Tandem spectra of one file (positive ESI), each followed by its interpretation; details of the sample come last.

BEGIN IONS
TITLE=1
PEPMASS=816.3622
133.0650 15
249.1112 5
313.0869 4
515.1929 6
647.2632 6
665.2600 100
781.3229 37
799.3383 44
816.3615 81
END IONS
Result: Mass differences fit NH3 to 799.3383, H2O + NH3 to 781.3229. Formula: undetermined. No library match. RT = 3.8 min

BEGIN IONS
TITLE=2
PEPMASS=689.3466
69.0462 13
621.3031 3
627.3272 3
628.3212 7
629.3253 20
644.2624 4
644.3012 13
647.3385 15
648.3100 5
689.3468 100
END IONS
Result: Mass differences fit C2H2O to 647.3385, C2H4O2 to 629.3253. Formula: undetermined. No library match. RT = 4.8 min

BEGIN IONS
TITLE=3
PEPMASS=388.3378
71.0885 4
101.0604 14 C5H9O2+
111.0445 12 C6H7O2+
129.0555 64 C6H9O3+
147.0656 21 C6H11O4+
241.1806 19
259.1910 22 C14H27O4+ (C8H19N lost)
370.3155 6
371.2303 6
371.3150 100 C22H43O4+ (NH3 lost)
END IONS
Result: Best ion formula, uncertain: C22H46NO4+. RT = 4.3 min.
Ranked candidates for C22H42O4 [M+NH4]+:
- Di(2-ethylhexyl) adipate, CCCCC(CC)COC(=O)CCCCC(=O)OCC(CC)CCCC (0.20)
- Dioctyl adipate, CCCCCCCCOC(=O)CCCCC(=O)OCCCCCCCC (0.08)
- not listed (0.72)

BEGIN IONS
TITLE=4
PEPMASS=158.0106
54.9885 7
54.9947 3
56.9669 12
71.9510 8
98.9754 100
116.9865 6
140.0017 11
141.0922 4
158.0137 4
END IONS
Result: Likely inorganic or metal-containing ion. RT = 5.2 min

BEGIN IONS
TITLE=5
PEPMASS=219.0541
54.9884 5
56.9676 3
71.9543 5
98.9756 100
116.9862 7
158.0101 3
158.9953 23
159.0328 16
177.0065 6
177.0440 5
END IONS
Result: Likely metal adduct ion. RT = 5.3 min

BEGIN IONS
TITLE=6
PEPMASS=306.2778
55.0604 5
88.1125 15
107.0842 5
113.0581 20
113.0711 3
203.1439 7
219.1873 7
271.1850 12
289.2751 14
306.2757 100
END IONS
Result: Small ions: 88.1125 C5H14N+. Formula: undetermined. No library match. RT = 3.5 min

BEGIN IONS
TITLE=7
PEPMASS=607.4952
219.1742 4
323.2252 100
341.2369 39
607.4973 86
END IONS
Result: Candidate ion formulas, none certain: C36H68N2O3P+, score 0.78. If right, neutral C36H67N2O3P, [M+H]+. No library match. RT = 3.2 min

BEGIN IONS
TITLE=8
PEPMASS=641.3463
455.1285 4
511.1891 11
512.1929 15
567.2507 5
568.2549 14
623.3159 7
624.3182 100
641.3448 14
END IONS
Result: Mass differences fit NH3 to 624.3182. Candidate ion formulas, none certain: C39H46N4NaO3+, score 0.09. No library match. RT = 4.7 min

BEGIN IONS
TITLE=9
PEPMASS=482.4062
89.0609 7
133.0855 13
177.1104 3
281.0519 4
283.1758 39 C12H27O7+ (C13H29N lost)
441.2932 25
447.4174 7
465.3791 23 C25H53O7+ (NH3 lost)
465.4349 4
482.4064 100 C25H56NO7+ precursor
END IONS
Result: Best ion formula, uncertain: C25H56NO7+. RT = 5.1 min.
Ranked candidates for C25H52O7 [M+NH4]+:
- CCCCCCCCCCCCCOCCOCCOCCOCCOCCOCCO (0.13)
- CCCCCCCCCCCC(C)OCCOCCOCCOCCOCCOCCO (in silico) (0.06)
- not listed (0.81)

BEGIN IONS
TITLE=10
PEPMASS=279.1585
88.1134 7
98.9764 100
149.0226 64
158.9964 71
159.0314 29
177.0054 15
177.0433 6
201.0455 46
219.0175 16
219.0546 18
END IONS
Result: Probably not a sample metabolite as such: calcium adduct ion, CaC10H27N2O4+. RT = 5.3 min

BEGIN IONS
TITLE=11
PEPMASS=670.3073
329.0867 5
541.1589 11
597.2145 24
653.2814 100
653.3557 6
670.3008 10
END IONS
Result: Mass differences fit NH3 to 653.2814. Candidate ion formulas, none certain: C32H48NO14+, score 0.54. If right, neutral C32H44O14, [M+NH4]+. If C32H48NO14+: fragment formulas: 653.2814 C32H45O14+, 597.2145 C28H37O14+, 541.1589 C24H29O14+, 329.0867 C14H17O9+. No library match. RT = 3.8 min

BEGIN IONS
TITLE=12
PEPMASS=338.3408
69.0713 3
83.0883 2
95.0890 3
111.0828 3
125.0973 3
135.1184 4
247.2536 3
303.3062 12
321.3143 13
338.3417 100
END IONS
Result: Likely formula C22H43NO ([M+H]+, ion C22H44NO+). RT = 3.9 min

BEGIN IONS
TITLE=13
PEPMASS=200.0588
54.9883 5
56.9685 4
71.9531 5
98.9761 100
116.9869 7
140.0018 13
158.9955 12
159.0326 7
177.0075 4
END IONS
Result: Probably not a sample metabolite as such: calcium adduct ion, CaC7H14NO3+. RT = 3.5 min

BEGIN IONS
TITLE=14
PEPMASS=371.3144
59.0631 43
101.0580 13
101.0638 6
111.0470 16
129.0545 95 C6H9O3+
147.0648 22 C6H11O4+
259.1901 35 C14H27O4+ (C8H16 lost)
268.9794 13
312.3359 12
371.3153 100 C22H43O4+ precursor
END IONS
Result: Tentatively Di(2-ethylhexyl) adipate, CCCCC(CC)COC(=O)CCCCC(=O)OCC(CC)CCCC (C22H42O4, [M+H]+). Likely class: Fatty Acyls. RT = 4.3 min.
Ranked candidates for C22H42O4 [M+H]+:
- Di(2-ethylhexyl) adipate, CCCCC(CC)COC(=O)CCCCC(=O)OCC(CC)CCCC (0.65)
- Dioctyl adipate, CCCCCCCCOC(=O)CCCCC(=O)OCCCCCCCC (0.10)
- not listed (0.25)

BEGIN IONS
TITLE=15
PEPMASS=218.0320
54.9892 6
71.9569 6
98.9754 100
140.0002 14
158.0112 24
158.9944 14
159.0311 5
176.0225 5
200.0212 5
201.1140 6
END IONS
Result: Probably not a sample metabolite as such: calcium adduct ion, CaC6H12NO5+. RT = 3.5 min

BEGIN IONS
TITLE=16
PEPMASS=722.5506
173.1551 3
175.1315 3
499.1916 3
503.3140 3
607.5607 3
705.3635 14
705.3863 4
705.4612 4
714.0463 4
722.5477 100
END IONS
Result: Small ions: 173.1551 C10H21O2+. Formula: undetermined. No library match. RT = 4.4 min

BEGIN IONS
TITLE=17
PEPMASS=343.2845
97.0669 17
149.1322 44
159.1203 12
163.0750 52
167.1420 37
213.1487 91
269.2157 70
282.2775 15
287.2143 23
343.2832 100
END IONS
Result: [M+H]+ of C20H38O4; a weak lead is dibutyl dodecanedioate, CCCCOC(=O)CCCCCCCCCCC(=O)OCCCC or something close to it. RT = 3.3 min

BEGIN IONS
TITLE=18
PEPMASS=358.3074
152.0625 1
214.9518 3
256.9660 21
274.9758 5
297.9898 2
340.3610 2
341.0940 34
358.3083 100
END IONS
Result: Composition C22H41NNaO+; not identified further. Another ion of the same compound would help confirm this. RT = 3.9 min

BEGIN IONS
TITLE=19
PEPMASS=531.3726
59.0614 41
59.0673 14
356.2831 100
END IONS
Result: Best ion formula, uncertain: C31H52N2O3P+. Another ion of the same compound would help confirm this. RT = 4.7 min

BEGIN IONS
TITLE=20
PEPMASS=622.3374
279.1192 4
437.1264 17 C21H27O6P2+ (C12H27N lost)
493.1772 15
493.1956 15
509.1791 4
510.1864 13
549.2507 28 C29H43O6P2+ (C4H11N lost)
565.2454 5
605.3159 100 C33H51O6P2+ (NH3 lost)
620.3650 4
END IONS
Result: Tentatively Bis (2,4-di-tert-butylphenyl) pentaerythritol diphosphite, CC(C)(C)c1ccc(OP2OCC3(CO2)COP(Oc2ccc(C(C)(C)C)cc2C(C)(C)C)OC3)c(C(C)(C)C)c1 (C33H50O6P2, [M+NH4]+). RT = 5.2 min.
Ranked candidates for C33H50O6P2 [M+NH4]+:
- Bis (2,4-di-tert-butylphenyl) pentaerythritol diphosphite, CC(C)(C)c1ccc(OP2OCC3(CO2)COP(Oc2ccc(C(C)(C)C)cc2C(C)(C)C)OC3)c(C(C)(C)C)c1 (0.69)
- not listed (0.31)

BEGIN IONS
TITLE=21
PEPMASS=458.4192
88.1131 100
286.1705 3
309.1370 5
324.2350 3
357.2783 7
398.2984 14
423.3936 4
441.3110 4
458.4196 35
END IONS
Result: Small ions: 88.1131 C5H14N+. Candidate ion formulas, none certain: C27H56NO4+, score 0.13. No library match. RT = 4.2 min

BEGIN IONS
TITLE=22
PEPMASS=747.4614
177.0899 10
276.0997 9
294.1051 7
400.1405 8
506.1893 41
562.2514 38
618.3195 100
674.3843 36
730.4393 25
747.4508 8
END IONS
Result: Mass differences fit NH3 to 730.4393. Formula: undetermined. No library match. RT = 3.5 min

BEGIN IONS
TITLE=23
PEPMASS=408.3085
149.0232 100 C8H5O3+
167.0342 17 C8H7O4+
221.1743 11 C11H25O4+ (C13H17N lost)
250.1765 16
261.1483 3
266.1721 4
279.1590 8 C16H23O4+ (C8H19N lost)
362.3050 4 C23H40NO2+ (CH2O2 lost)
391.2845 41 C24H39O4+ (NH3 lost)
408.3083 8 C24H42NO4+ precursor
END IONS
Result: Likely formula C24H38O4 ([M+NH4]+, ion C24H42NO4+). Likely class: Benzene and substituted derivatives. RT = 3.3 min.
Ranked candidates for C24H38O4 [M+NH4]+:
- Bis(2-ethylhexyl) terephthalate, CCCCC(CC)COC(=O)c1ccc(C(=O)OCC(CC)CCCC)cc1 (0.30)
- bis(2-ethylhexyl) benzene-1,3-dicarboxylate, CCCCC(CC)COC(=O)c1cccc(C(=O)OCC(CC)CCCC)c1 (0.09)
- dioctyl benzene-1,4-dicarboxylate, CCCCCCCCOC(=O)c1ccc(C(=O)OCCCCCCCC)cc1 (0.06)
- bis(6-methylheptyl) benzene-1,3-dicarboxylate, CC(C)CCCCCOC(=O)c1cccc(C(=O)OCCCCCC(C)C)c1 (0.04)
- dioctyl benzene-1,3-dicarboxylate, CCCCCCCCOC(=O)c1cccc(C(=O)OCCCCCCCC)c1 (0.04)
- not listed (0.47)

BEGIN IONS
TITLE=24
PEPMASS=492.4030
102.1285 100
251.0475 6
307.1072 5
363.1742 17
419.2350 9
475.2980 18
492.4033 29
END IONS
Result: Small ions: 102.1285 C6H16N+. Candidate ion formulas, none certain: C30H54NO4+, score 0.09. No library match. RT = 3.7 min

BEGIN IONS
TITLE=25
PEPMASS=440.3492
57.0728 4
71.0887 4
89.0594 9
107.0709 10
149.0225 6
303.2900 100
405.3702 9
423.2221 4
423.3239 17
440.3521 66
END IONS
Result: Mass differences fit NH3 to 423.3239. Candidate ion formulas, none certain: C24H46N3O4+, score 0.71. If right, neutral C24H45N3O4, [M+H]+. If C24H46N3O4+: assigned ions: 423.3239 C24H43N2O4+, 303.2900 C18H39O3+, 107.0709 C4H11O3+. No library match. RT = 4.1 min

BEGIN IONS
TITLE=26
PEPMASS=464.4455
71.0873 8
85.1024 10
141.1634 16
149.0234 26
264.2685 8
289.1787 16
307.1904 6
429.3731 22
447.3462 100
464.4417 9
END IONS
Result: Best ion formula, uncertain: C30H58NO2+. Another ion of the same compound would help confirm this. Much of the strong signal is not assigned to this ion. RT = 5.5 min

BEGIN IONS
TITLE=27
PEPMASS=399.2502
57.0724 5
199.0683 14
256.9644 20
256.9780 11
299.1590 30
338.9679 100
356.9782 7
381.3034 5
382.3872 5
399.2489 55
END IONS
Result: Best ion formula, uncertain: C18H40O7P+. RT = 5.3 min

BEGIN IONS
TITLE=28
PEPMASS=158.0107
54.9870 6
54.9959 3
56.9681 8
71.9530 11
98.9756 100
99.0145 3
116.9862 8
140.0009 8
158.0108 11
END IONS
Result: Likely inorganic or metal-containing ion. RT = 3.4 min

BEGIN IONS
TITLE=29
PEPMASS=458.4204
88.1133 100 C5H14N+
416.3166 3
441.3257 6
458.4247 27 C27H56NO4+ precursor
END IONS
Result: Best ion formula, uncertain: C27H56NO4+. RT = 3.5 min

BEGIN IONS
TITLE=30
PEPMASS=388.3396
71.0886 5
83.0515 3
101.0602 13 C5H9O2+
111.0448 19 C6H7O2+
129.0546 75 C6H9O3+
147.0647 22 C6H11O4+
241.1801 19
259.1900 27 C14H27O4+ (C8H19N lost)
371.3157 100 C22H43O4+ (NH3 lost)
388.3433 8 C22H46NO4+ precursor
END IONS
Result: [M+NH4]+ of C22H42O4; probably Di(2-ethylhexyl) adipate, CCCCC(CC)COC(=O)CCCCC(=O)OCC(CC)CCCC or a near isomer. RT = 3.5 min.
Ranked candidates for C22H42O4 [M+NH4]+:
- Di(2-ethylhexyl) adipate, CCCCC(CC)COC(=O)CCCCC(=O)OCC(CC)CCCC (0.42)
- Dioctyl adipate, CCCCCCCCOC(=O)CCCCC(=O)OCCCCCCCC (0.07)
- not listed (0.51)

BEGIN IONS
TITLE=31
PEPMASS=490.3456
249.0696 8
305.1324 20 C17H22O3P+ (C12H27N lost)
328.2552 4
329.2632 4
361.1924 56 C21H30O3P+ (C8H19N lost)
417.2552 47 C25H38O3P+ (C4H11N lost)
473.3178 100 C29H46O3P+ (NH3 lost)
END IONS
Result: Best ion formula, uncertain: C29H49NO3P+. Likely class: Benzene and substituted derivatives. RT = 4.7 min.
Ranked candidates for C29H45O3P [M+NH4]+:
- bis(2,4-ditert-butylphenyl) methyl phosphite, COP(Oc1ccc(C(C)(C)C)cc1C(C)(C)C)Oc1ccc(C(C)(C)C)cc1C(C)(C)C (0.30)
- CC(C)(C)c1ccc(OP(C)(=O)Oc2ccc(C(C)(C)C)cc2C(C)(C)C)c(C(C)(C)C)c1 (0.11)
- not listed (0.59)

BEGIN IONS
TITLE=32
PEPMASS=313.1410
65.0408 4
91.0554 100 C7H7+
93.0665 6
98.9753 13
149.0224 97 C8H5O3+ (C11H16O lost)
205.0822 44
271.9370 26
END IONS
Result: [M+H]+ of C19H20O4; probably Benzyl butyl phthalate, CCCCOC(=O)c1ccccc1C(=O)OCc1ccccc1 or a near isomer. RT = 3.5 min.
Ranked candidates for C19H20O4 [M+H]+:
- Benzyl butyl phthalate, CCCCOC(=O)c1ccccc1C(=O)OCc1ccccc1 (0.44)
- not listed (0.56)

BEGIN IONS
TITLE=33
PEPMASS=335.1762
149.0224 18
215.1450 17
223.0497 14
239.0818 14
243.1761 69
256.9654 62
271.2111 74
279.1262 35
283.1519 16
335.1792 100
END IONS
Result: Best ion formula, uncertain: C19H28O3P+. Possibly formed in the source. RT = 4.7 min

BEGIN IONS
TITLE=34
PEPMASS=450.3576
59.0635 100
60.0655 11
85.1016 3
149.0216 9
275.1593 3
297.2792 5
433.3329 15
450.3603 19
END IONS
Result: Best ion formula, uncertain: C27H48NO4+. Another ion of the same compound would help confirm this. Much of the strong signal is not assigned to this ion. RT = 5.2 min

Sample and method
Species: Homo sapiens
Material: vitreous body
Method: positive mode
Clinical group: epiretinal membrane
Dataset: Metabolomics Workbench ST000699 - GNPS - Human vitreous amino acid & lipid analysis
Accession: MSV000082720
